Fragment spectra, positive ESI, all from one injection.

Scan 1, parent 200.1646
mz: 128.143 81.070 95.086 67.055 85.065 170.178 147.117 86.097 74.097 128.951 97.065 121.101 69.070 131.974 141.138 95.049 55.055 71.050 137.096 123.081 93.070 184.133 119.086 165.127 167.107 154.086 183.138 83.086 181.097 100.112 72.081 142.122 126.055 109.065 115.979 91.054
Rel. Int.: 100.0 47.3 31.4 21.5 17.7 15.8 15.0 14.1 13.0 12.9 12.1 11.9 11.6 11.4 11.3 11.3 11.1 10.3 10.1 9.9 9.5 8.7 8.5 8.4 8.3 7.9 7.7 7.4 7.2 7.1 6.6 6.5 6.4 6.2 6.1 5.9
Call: The ion is C11H22NO2+. This scan alone may not settle the call. Observed at 3.3 min.
Peaks:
55.055 C4H7+
67.055 C5H7+
69.070 C5H9+
71.050 C4H7O+
81.070 C6H9+
83.086 C6H11+
85.065 C5H9O+
91.054 C7H7+
93.070 C7H9+
95.049 C6H7O+
95.086 C7H11+
97.065 C6H9O+
109.065 C7H9O+
119.086 C9H11+
121.101 C9H13+
123.081 C8H11O+
137.096 C9H13O+
147.117 C11H15+
165.127 C11H17O+
183.138 C11H19O2+
184.133 C10H18NO2+

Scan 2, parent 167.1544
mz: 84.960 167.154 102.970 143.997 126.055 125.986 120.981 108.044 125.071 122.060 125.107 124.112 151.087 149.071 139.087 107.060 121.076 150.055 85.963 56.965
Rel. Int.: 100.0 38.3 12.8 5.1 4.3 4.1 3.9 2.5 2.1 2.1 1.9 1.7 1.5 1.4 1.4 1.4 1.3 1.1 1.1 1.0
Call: Ion formula probably C10H19N2+. The call may need more than this one scan. Much of the strong signal is not assigned to this ion. Observed at 3.3 min.

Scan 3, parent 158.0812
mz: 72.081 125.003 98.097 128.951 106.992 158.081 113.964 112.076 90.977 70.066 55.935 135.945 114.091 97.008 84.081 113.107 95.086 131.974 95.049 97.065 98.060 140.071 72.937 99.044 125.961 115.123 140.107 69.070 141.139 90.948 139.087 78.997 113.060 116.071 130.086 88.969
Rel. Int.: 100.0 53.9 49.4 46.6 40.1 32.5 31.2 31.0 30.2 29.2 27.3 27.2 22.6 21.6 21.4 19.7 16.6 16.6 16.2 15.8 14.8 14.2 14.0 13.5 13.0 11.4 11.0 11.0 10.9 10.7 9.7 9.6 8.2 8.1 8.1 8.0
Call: Likely formula C7H11NO3 ([M+H]+, ion C7H12NO3+). Observed at 3.1 min.

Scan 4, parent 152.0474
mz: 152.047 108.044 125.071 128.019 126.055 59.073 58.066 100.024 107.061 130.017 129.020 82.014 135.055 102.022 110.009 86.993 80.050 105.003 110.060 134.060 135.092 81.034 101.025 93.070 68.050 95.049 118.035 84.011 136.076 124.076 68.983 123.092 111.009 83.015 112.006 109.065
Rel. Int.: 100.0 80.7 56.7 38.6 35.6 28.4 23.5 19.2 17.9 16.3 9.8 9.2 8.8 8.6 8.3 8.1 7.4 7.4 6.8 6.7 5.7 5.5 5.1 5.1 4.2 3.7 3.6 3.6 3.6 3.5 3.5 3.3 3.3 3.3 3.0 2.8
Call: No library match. No confident formula. By mass alone: 108.044 C6H6NO+, 81.034 C5H5O+, 80.050 C5H6N+, 68.050 C4H6N+, 58.066 C3H8N+. Observed at 3.2 min.

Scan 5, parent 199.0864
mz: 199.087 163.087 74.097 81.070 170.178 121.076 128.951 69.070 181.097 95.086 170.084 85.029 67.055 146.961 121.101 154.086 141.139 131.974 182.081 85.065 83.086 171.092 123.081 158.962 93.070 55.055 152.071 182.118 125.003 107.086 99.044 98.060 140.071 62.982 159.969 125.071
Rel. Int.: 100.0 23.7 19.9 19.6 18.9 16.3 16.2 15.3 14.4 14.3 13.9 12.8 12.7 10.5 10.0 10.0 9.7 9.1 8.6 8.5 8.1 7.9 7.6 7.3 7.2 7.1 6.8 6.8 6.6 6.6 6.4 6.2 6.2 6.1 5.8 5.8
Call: Ion formula probably C12H11N2O+. This scan alone may not settle the call. Observed at 3.2 min.

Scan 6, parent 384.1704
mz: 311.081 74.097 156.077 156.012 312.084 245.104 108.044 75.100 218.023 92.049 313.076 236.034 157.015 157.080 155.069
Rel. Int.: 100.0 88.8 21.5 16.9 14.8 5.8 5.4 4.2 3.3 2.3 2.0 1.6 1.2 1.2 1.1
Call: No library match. Candidate ion formulas, none certain: C16H26N5O4S+ 0.18; C24H22N3O2+ 0.11. By mass alone: 156.077 C6H10N3O2+, 108.044 C6H6NO+, 74.097 C4H12N+. Observed at 3.2 min.

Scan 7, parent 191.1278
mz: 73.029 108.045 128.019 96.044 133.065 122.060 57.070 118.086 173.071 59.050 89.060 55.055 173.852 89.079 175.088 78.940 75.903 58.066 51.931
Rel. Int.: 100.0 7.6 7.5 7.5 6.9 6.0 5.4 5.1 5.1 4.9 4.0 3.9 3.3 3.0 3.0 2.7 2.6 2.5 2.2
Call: Likely formula C9H18O4 ([M+H]+, ion C9H19O4+). Observed at 3.3 min.
Structure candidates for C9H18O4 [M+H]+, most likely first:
2-(2-butoxyethoxy)ethyl formate, CCCCOCCOCCOC=O 0.14
none of these 0.86
Peaks:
57.070 C4H9+
59.050 C3H7O+
73.029 C3H5O2+
89.060 C4H9O2+

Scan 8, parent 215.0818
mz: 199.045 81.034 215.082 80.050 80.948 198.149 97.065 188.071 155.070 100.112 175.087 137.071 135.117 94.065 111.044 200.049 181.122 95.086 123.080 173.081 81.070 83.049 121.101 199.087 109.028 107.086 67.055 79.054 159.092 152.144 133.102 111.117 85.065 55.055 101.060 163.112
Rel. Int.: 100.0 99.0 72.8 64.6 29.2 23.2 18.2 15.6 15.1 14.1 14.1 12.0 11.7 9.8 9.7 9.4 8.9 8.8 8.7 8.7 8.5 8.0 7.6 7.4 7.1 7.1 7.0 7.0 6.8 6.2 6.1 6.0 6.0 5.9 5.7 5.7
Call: The ion is C12H11N2O2+. This scan alone may not settle the call. Observed at 3.1 min.

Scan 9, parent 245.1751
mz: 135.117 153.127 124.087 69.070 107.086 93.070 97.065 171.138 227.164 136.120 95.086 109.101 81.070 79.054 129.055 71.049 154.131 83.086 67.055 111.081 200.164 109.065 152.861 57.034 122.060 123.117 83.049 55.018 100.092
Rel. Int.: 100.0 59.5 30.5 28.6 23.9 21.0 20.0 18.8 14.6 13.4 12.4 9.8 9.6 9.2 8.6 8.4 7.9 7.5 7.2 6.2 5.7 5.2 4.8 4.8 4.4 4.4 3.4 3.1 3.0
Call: Likely formula C13H24O4 ([M+H]+, ion C13H25O4+). Observed at 3.3 min.
Peaks:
57.034 C3H5O+
67.055 C5H7+
69.070 C5H9+
71.049 C4H7O+
79.054 C6H7+
81.070 C6H9+
83.086 C6H11+
93.070 C7H9+
95.086 C7H11+
97.065 C6H9O+
107.086 C8H11+
109.065 C7H9O+
109.101 C8H13+
111.081 C7H11O+
123.117 C9H15+
129.055 C6H9O3+
135.117 C10H15+
153.127 C10H17O+
171.138 C10H19O2+
227.164 C13H23O3+

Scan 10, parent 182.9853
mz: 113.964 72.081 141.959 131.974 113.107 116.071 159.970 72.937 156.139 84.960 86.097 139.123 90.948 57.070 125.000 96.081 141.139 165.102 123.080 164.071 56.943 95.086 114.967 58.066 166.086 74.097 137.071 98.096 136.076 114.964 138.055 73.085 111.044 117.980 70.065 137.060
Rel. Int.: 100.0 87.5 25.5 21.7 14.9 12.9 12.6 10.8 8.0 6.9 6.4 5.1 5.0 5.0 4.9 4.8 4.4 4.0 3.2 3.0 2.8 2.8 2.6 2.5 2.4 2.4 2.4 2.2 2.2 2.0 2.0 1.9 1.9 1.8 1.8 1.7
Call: Likely iron adduct ion: FeC5H7N2O2+. Observed at 3.1 min.

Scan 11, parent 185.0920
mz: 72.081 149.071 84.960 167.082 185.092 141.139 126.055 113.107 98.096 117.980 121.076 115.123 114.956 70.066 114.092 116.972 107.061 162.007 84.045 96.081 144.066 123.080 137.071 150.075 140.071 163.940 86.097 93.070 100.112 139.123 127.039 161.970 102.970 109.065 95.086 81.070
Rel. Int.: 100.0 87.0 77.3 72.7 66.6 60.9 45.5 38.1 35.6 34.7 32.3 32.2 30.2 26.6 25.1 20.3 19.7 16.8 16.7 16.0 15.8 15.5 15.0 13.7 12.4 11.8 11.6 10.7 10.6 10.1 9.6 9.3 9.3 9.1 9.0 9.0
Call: Likely formula C8H12N2O3 ([M+H]+, ion C8H13N2O3+). Observed at 3.1 min.
Structure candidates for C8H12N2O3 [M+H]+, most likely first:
4-pyrazin-2-ylbutane-1,2,3-triol, OCC(O)C(O)Cc1cnccn1 0.18
3-[3-(hydroxymethyl)pyrazin-2-yl]propane-1,2-diol, OCc1nccnc1CC(O)CO 0.03
[5,6-bis(hydroxymethyl)-3-methylpyrazin-2-yl]methanol, Cc1nc(CO)c(CO)nc1CO 0.03
none of these 0.76
Peaks:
70.066 C4H8N+
72.081 C4H10N+
81.070 C6H9+
84.045 C4H6NO+
86.097 C5H12N+
93.070 C7H9+
95.086 C7H11+
96.081 C6H10N+
98.096 C6H12N+
107.061 C6H7N2+
109.065 C7H9O+
113.107 C6H13N2+
114.092 C6H12NO+
121.076 C7H9N2+
126.055 C6H8NO2+
127.039 C6H7O3+
137.071 C7H9N2O+
140.071 C7H10NO2+
144.066 C6H10NO3+
149.071 C8H9N2O+
167.082 C8H11N2O2+
185.092 C8H13N2O3+ (precursor)

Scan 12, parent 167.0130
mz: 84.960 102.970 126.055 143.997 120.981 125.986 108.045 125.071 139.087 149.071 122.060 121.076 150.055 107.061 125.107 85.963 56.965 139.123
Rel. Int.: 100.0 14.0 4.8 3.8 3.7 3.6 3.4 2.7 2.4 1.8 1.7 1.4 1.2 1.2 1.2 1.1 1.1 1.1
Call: Likely calcium adduct ion: CaC5H7N2O2+. Observed at 3.1 min.

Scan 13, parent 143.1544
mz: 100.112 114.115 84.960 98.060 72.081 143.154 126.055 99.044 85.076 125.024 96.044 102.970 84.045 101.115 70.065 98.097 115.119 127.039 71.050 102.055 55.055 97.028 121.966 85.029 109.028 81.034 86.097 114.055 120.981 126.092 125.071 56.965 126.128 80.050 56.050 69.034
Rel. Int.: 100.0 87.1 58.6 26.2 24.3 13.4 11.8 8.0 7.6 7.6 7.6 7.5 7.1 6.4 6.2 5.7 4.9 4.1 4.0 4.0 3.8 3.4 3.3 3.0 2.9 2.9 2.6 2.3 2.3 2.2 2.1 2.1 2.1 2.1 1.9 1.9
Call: Likely formula C8H18N2 ([M+H]+, ion C8H19N2+). Observed at 3.2 min.
Peaks:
70.065 C4H8N+
72.081 C4H10N+
85.076 C4H9N2+
98.097 C6H12N+
100.112 C6H14N+
143.154 C8H19N2+ (precursor)

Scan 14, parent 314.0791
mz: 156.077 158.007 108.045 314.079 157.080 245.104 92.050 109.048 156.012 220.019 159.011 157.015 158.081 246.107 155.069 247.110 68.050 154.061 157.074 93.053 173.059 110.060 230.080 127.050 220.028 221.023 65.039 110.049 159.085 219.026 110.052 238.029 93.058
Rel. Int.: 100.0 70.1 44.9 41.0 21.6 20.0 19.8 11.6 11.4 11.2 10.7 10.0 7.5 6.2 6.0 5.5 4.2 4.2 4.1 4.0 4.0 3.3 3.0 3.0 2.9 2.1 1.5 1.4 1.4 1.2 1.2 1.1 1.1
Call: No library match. No confident formula. By mass alone: 156.077 C6H10N3O2+, 108.045 C6H6NO+, 92.050 C6H6N+. Observed at 3.2 min.

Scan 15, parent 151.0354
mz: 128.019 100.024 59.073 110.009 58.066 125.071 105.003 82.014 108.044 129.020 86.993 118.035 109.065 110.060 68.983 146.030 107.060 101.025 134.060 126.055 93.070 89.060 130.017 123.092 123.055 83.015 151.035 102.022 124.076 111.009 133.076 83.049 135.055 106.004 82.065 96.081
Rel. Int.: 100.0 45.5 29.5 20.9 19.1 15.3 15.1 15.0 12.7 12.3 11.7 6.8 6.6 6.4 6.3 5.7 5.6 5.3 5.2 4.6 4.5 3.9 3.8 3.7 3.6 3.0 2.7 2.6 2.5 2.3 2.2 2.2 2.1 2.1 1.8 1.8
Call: Likely magnesium adduct ion: MgC5H7N2O2+. This scan alone may not settle the call. Observed at 3.2 min.

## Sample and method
Source: Homo sapiens
Mass spectrometer: Q Exactive
Run details: material: human milk
